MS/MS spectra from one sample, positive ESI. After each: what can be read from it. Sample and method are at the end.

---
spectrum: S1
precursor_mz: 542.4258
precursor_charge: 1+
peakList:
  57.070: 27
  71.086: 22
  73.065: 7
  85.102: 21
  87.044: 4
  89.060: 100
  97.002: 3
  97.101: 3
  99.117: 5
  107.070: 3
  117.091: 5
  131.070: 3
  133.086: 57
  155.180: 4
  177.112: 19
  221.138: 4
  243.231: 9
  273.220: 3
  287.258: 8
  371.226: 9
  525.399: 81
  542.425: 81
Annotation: [M+NH4]+ of C27H56O9; a weak lead is CCCCCCCCCCCOCCOCCOCCOCCOCCOCCOCCOCCO or something close to it. Likely class: Organooxygen compounds. RT = 16.7 min.
Chance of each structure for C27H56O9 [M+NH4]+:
- CCCCCCCCCCCOCCOCCOCCOCCOCCOCCOCCOCCO, p=59%
- not listed, p=41%
Annotated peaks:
- m/z 542.425 precursor
- m/z 525.399 C27H57O9+
- m/z 371.226 C16H35O9+
- m/z 287.258 C17H35O3+
- m/z 243.231 C15H31O2+
- m/z 177.112 C8H17O4+
- m/z 155.180 C11H23+
- m/z 133.086 C6H13O3+
- m/z 117.091 C6H13O2+
- m/z 99.117 C7H15+
- m/z 89.060 C4H9O2+
- m/z 85.102 C6H13+
- m/z 73.065 C4H9O+
- m/z 71.086 C5H11+
- m/z 57.070 C4H9+

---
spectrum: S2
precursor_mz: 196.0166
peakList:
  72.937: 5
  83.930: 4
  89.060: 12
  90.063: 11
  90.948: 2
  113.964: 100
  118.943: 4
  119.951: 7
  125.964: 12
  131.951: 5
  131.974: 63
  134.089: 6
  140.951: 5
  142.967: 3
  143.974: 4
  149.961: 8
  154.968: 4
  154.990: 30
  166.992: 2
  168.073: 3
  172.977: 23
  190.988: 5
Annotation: Reads as inorganic or metal-containing ion. RT = 16.2 min

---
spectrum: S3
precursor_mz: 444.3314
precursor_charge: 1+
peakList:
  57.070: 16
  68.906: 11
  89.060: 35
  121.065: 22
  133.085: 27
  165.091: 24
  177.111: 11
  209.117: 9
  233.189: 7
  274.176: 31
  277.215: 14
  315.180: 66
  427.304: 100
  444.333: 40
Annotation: Likely CC(C)(C)CC(C)(C)c1ccc(OCCOCCOCCOCCOCCO)cc1 (C24H42O6, [M+NH4]+). Likely class: Benzene and substituted derivatives. RT = 15.9 min.
Chance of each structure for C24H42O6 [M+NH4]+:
- CC(C)(C)CC(C)(C)c1ccc(OCCOCCOCCOCCOCCO)cc1, p=72%
- CCCCCC(C)(C)c1ccc(OCCOCCOCCOCCOCCO)cc1, p=3%
- not listed, p=25%
Annotated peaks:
- m/z 444.333 precursor
- m/z 427.304 C24H43O6+
- m/z 315.180 C16H27O6+ (piece *c1ccc(OCCOCCOCCOCCOCCO)cc1)
- m/z 233.189 C16H25O+ (piece *CCOc1ccc(C(C)(C)CC(C)(C)C)cc1)
- m/z 209.117 C12H17O3+
- m/z 165.091 C10H13O2+
- m/z 121.065 C8H9O+
- m/z 57.070 C4H9+ (piece *C(C)(C)C)

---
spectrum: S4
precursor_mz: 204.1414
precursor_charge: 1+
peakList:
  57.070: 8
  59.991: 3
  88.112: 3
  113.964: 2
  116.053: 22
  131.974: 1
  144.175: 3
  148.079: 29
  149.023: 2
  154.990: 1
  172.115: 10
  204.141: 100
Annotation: [M+H]+ of C10H21NOS; best candidate, uncertain: O-methyl N,N-dibutylcarbamothioate, CCCCN(CCCC)C(=S)OC. Likely class: Organonitrogen compounds. RT = 16.4 min.
Chance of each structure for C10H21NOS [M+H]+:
- O-methyl N,N-dibutylcarbamothioate, CCCCN(CCCC)C(=S)OC, p=69%
- not listed, p=31%
Annotated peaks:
- m/z 204.141 precursor
- m/z 172.115 C9H18NS+
- m/z 148.079 C6H14NOS+
- m/z 144.175 C9H22N+
- m/z 116.053 C5H10NS+
- m/z 88.112 C5H14N+
- m/z 59.991 CH2NS+
- m/z 57.070 C4H9+

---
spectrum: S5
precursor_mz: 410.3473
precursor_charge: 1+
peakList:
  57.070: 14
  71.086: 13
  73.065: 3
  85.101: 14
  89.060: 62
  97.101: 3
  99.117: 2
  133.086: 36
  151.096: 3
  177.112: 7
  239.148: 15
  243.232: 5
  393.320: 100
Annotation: [M+NH4]+ of C21H44O6; a weak lead is 2-[2-[2-[2-(2-undecoxyethoxy)ethoxy]ethoxy]ethoxy]ethanol, CCCCCCCCCCCOCCOCCOCCOCCOCCO or something close to it. Likely class: Organooxygen compounds. RT = 16.8 min.
Chance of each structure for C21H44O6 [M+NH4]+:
- 2-[2-[2-[2-(2-undecoxyethoxy)ethoxy]ethoxy]ethoxy]ethanol, CCCCCCCCCCCOCCOCCOCCOCCOCCO, p=56%
- CC(C)CCCCCCCCOCCOCCOCCOCCOCCO, p=6%
- CCCCCCCC(C)CCOCCOCCOCCOCCOCCO, p=5%
- CCC(C)CCCCCCCOCCOCCOCCOCCOCCO, p=5%
- not listed, p=28%
Annotated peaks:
- m/z 393.320 C21H45O6+
- m/z 239.148 C10H23O6+
- m/z 85.101 C6H13+
- m/z 71.086 C5H11+
- m/z 57.070 C4H9+

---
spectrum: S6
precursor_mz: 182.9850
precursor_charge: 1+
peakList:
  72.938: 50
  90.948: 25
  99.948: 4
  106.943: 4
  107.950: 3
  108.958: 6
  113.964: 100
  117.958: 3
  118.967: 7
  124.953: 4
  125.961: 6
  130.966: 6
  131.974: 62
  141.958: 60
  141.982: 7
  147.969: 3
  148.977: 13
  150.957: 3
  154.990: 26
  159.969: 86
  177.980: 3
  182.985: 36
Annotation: Reads as inorganic or metal-containing ion. RT = 16.7 min

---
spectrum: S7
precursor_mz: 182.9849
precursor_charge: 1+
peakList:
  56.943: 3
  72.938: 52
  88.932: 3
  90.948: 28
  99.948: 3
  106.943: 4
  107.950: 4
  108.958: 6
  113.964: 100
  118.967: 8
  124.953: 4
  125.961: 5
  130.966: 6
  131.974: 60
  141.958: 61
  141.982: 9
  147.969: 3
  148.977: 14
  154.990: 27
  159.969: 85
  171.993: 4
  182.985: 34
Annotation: Reads as inorganic or metal-containing ion. RT = 16.1 min

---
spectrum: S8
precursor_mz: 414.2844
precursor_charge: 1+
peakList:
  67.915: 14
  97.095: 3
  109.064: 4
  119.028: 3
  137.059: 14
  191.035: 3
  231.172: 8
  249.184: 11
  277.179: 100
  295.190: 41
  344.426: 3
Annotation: Likely formula C22H36O6 ([M+NH4]+, ion C22H40NO6+). Some main peaks are unassigned, so the spectrum may be mixed. RT = 16.0 min

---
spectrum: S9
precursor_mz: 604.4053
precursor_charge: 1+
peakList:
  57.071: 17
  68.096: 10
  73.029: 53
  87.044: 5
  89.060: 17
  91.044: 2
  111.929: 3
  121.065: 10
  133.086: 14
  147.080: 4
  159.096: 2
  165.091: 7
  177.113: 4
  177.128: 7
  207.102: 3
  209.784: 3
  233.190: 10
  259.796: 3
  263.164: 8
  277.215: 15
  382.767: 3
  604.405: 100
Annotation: Likely formula C31H54O10 ([M+NH4]+, ion C31H58NO10+). RT = 16.9 min.
Chance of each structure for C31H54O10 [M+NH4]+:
- CC(C)(C)CC(C)(C)c1ccc(OCCOCCOCCOCCOCCOCCOCCOCCOC=O)cc1 (in silico), p=17%
- not listed, p=83%
Annotated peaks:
- m/z 604.405 precursor
- m/z 263.164 C16H23O3+
- m/z 233.190 C16H25O+
- m/z 207.102 C12H15O3+
- m/z 177.128 C12H17O+
- m/z 177.113 C8H17O4+
- m/z 165.091 C10H13O2+
- m/z 147.080 C10H11O+
- m/z 133.086 C6H13O3+
- m/z 121.065 C8H9O+
- m/z 89.060 C4H9O2+
- m/z 87.044 C4H7O2+
- m/z 73.029 C3H5O2+
- m/z 57.071 C4H9+

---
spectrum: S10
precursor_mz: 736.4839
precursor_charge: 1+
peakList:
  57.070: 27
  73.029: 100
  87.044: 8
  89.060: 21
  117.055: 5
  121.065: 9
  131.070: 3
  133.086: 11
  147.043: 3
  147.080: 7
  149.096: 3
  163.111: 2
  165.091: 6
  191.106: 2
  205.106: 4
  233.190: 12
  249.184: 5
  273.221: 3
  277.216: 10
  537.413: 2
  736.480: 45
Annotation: Likely formula C37H66O13 ([M+NH4]+, ion C37H70NO13+). Likely class: Benzene and substituted derivatives. RT = 16.6 min.
Chance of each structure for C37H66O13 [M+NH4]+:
- CC(C)(C)CC(C)(C)c1ccc(OCCOCCOCCOCCOCCOCCOCCOCCOCCOCCOCCOC=O)cc1 (in silico), p=13%
- CCCCCCCCc1ccc(OCCOCCOCCOCCOCCOCCOCCOCCOCCOCCOCC(=O)OC)cc1, p=3%
- not listed, p=84%
Annotated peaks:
- m/z 736.480 precursor
- m/z 277.216 C18H29O2+
- m/z 249.184 C16H25O2+
- m/z 233.190 C16H25O+
- m/z 205.106 C9H17O5+
- m/z 165.091 C10H13O2+
- m/z 147.080 C10H11O+
- m/z 133.086 C6H13O3+
- m/z 121.065 C8H9O+
- m/z 117.055 C5H9O3+
- m/z 89.060 C4H9O2+
- m/z 87.044 C4H7O2+
- m/z 73.029 C3H5O2+
- m/z 57.070 C4H9+

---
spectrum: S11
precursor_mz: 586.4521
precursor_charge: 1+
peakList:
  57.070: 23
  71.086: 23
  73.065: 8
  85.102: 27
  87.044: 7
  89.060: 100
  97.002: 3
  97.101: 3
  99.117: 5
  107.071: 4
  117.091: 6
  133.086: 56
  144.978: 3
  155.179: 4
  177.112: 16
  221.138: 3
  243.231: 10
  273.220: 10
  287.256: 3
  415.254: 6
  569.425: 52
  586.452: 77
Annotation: [M+NH4]+ of C29H60O10; a weak lead is CCCCCCCCCCCOCCOCCOCCOCCOCCOCCOCCOCCOCCO or something close to it. Likely class: Organooxygen compounds. RT = 16.7 min.
Chance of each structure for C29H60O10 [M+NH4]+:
- CCCCCCCCCCCOCCOCCOCCOCCOCCOCCOCCOCCOCCO, p=61%
- not listed, p=39%
Annotated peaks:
- m/z 586.452 precursor
- m/z 569.425 C29H61O10+
- m/z 415.254 C18H39O10+
- m/z 273.220 C19H29O+
- m/z 243.231 C15H31O2+
- m/z 177.112 C8H17O4+
- m/z 133.086 C6H13O3+
- m/z 117.091 C6H13O2+
- m/z 99.117 C7H15+
- m/z 89.060 C4H9O2+
- m/z 87.044 C4H7O2+
- m/z 85.102 C6H13+
- m/z 73.065 C4H9O+
- m/z 71.086 C5H11+
- m/z 57.070 C4H9+

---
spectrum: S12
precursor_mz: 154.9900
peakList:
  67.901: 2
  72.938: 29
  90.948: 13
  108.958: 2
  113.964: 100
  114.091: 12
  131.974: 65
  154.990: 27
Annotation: Reads as inorganic or metal-containing ion. RT = 16.0 min

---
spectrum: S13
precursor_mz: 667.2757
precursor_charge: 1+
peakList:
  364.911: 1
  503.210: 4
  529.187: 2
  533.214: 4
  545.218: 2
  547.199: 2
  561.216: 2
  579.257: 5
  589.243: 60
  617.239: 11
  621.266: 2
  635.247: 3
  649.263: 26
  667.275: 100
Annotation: Likely formula C37H38N4O8 ([M+H]+, ion C37H39N4O8+). Likely class: Tetrapyrroles and derivatives. RT = 16.4 min.
Annotated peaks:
- m/z 667.275 precursor
- m/z 649.263 C37H37N4O7+
- m/z 617.239 C36H33N4O6+
- m/z 589.243 C35H33N4O5+
- m/z 503.210 C36H27N2O+

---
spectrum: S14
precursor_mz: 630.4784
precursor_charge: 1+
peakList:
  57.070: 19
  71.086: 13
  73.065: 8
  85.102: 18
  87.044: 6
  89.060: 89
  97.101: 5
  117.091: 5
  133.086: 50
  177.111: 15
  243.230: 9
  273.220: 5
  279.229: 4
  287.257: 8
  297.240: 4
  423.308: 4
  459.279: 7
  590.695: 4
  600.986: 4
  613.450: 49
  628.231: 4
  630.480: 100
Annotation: [M+NH4]+ of C31H64O11; a weak lead is CCCCCCCCCCCOCCOCCOCCOCCOCCOCCOCCOCCOCCOCCO or something close to it. Likely class: Organooxygen compounds. RT = 16.7 min.
Chance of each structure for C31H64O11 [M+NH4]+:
- CCCCCCCCCCCOCCOCCOCCOCCOCCOCCOCCOCCOCCOCCO, p=58%
- not listed, p=42%
Annotated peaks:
- m/z 630.480 precursor
- m/z 613.450 C31H65O11+
- m/z 459.279 C20H43O11+
- m/z 287.257 C17H35O3+
- m/z 273.220 C19H29O+
- m/z 177.111 C8H17O4+
- m/z 133.086 C6H13O3+
- m/z 117.091 C6H13O2+
- m/z 97.101 C7H13+
- m/z 89.060 C4H9O2+
- m/z 87.044 C4H7O2+
- m/z 85.102 C6H13+
- m/z 73.065 C4H9O+
- m/z 71.086 C5H11+
- m/z 57.070 C4H9+

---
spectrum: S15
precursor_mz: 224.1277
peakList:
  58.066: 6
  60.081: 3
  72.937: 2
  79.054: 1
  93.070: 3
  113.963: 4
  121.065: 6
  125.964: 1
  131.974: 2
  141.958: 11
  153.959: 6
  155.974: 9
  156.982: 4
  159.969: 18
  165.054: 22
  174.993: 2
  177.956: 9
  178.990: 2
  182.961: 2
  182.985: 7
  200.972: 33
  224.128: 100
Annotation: Tentative composition C12H18NO3+. RT = 15.9 min

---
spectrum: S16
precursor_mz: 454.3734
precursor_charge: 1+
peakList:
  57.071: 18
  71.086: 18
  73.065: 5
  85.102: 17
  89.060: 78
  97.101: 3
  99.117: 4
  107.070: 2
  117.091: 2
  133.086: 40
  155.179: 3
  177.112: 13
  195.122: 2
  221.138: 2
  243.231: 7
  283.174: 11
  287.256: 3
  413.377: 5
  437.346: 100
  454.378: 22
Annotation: [M+NH4]+ of C23H48O7; a weak lead is CCCCCCCCCCCOCCOCCOCCOCCOCCOCCO or something close to it. Likely class: Organooxygen compounds. RT = 16.8 min.
Chance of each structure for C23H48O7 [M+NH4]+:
- CCCCCCCCCCCOCCOCCOCCOCCOCCOCCO, p=65%
- not listed, p=35%
Annotated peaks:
- m/z 454.378 precursor
- m/z 437.346 C23H49O7+
- m/z 283.174 C12H27O7+
- m/z 243.231 C15H31O2+
- m/z 177.112 C8H17O4+
- m/z 133.086 C6H13O3+
- m/z 89.060 C4H9O2+
- m/z 85.102 C6H13+
- m/z 73.065 C4H9O+
- m/z 71.086 C5H11+
- m/z 57.071 C4H9+

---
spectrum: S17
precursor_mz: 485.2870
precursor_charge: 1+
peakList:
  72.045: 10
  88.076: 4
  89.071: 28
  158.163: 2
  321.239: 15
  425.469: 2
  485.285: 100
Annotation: The ion is C22H46O9P+. A better scan would help confirm this. RT = 16.0 min

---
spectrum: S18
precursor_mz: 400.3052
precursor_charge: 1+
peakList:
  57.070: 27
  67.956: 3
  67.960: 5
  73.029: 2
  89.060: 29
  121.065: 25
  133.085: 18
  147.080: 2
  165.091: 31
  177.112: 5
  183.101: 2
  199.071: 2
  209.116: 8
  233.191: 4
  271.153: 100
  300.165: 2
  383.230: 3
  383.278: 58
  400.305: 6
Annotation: Likely Triton X-45(n=4), CC(C)(C)CC(C)(C)c1ccc(OCCOCCOCCOCCO)cc1 (C22H38O5, [M+NH4]+). Likely class: Benzene and substituted derivatives. RT = 15.9 min.
Chance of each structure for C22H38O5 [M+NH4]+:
- Triton X-45(n=4), CC(C)(C)CC(C)(C)c1ccc(OCCOCCOCCOCCO)cc1, p=79%
- not listed, p=21%
Annotated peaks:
- m/z 400.305 precursor
- m/z 383.278 C22H39O5+
- m/z 271.153 C14H23O5+ (piece *c1ccc(OCCOCCOCCOCCO)cc1)
- m/z 209.116 C12H17O3+
- m/z 165.091 C10H13O2+
- m/z 121.065 C8H9O+
- m/z 57.070 C4H9+ (piece *C(C)(C)C)

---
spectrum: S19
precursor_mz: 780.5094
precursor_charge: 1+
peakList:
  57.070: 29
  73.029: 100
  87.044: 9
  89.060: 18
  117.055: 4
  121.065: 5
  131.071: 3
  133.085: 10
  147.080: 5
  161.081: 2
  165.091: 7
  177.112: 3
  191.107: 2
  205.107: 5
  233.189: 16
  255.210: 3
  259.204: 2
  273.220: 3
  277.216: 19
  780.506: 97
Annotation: Likely formula C39H70O14 ([M+NH4]+, ion C39H74NO14+). RT = 16.5 min.
Chance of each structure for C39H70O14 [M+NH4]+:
- CC(C)(C)CC(C)(C)c1ccc(OCCOCCOCCOCCOCCOCCOCCOCCOCCOCCOCCOCCOC=O)cc1 (in silico), p=7%
- CCCCCCCCc1ccc(OCCOCCOCCOCCOCCOCCOCCOCCOCCOCCOCCOCCC(=O)O)cc1, p=6%
- CCCCCCCCc1ccc(OCCOCCOCCOCCOCCOCCOCCOCCOCCOCCOCCOCC(=O)OC)cc1, p=4%
- not listed, p=83%
Annotated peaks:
- m/z 780.506 precursor
- m/z 277.216 C18H29O2+
- m/z 233.189 C16H25O+
- m/z 205.107 C9H17O5+
- m/z 165.091 C10H13O2+
- m/z 147.080 C10H11O+
- m/z 133.085 C6H13O3+
- m/z 121.065 C8H9O+
- m/z 117.055 C5H9O3+
- m/z 89.060 C4H9O2+
- m/z 87.044 C4H7O2+
- m/z 73.029 C3H5O2+
- m/z 57.070 C4H9+

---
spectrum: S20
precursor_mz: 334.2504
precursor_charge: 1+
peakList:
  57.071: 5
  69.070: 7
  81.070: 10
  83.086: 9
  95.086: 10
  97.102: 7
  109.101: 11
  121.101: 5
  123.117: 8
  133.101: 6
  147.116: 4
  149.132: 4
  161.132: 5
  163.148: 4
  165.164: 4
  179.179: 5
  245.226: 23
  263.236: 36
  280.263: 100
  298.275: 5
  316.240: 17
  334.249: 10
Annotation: Neutral losses: H2O to 316.240. By mass alone: 161.132 C12H17+, 133.101 C10H13+, 123.117 C9H15+, 109.101 C8H13+, 97.102 C7H13+, 95.086 C7H11+, 83.086 C6H11+, 81.070 C6H9+. RT = 15.9 min

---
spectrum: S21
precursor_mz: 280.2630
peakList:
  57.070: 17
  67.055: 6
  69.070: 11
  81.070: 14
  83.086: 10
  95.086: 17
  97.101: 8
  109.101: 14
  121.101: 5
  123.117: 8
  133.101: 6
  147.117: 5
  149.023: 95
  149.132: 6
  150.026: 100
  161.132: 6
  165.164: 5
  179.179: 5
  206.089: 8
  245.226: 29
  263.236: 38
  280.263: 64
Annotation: The ion is C18H34NO+. RT = 16.2 min

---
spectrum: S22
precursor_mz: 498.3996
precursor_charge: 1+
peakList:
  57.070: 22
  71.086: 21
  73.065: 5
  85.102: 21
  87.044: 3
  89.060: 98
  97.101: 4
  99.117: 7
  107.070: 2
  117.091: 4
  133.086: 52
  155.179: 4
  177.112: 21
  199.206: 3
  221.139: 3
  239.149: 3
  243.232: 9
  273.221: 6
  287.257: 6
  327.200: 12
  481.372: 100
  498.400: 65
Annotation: [M+NH4]+ of C25H52O8; a weak lead is CCCCCCCCCCCOCCOCCOCCOCCOCCOCCOCCO or something close to it. Likely class: Organooxygen compounds. RT = 16.8 min.
Chance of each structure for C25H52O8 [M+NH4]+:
- CCCCCCCCCCCOCCOCCOCCOCCOCCOCCOCCO, p=53%
- not listed, p=47%
Annotated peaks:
- m/z 498.400 precursor
- m/z 481.372 C25H53O8+
- m/z 327.200 C14H31O8+
- m/z 273.221 C19H29O+
- m/z 243.232 C15H31O2+
- m/z 177.112 C8H17O4+
- m/z 133.086 C6H13O3+
- m/z 117.091 C6H13O2+
- m/z 99.117 C7H15+
- m/z 89.060 C4H9O2+
- m/z 85.102 C6H13+
- m/z 73.065 C4H9O+
- m/z 71.086 C5H11+
- m/z 57.070 C4H9+

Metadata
Source: Solanum pseudoquina
Acquired on: Q Exactive Plus
Study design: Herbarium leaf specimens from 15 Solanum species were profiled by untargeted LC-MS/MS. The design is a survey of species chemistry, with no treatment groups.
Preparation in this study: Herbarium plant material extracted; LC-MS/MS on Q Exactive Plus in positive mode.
Method: positive mode, Q Exactive Plus
Material: herbarium plant specimen
Dataset: RFA Herbarium Solanum samples 2018
Tags: Solanum, Herbarium
MassIVE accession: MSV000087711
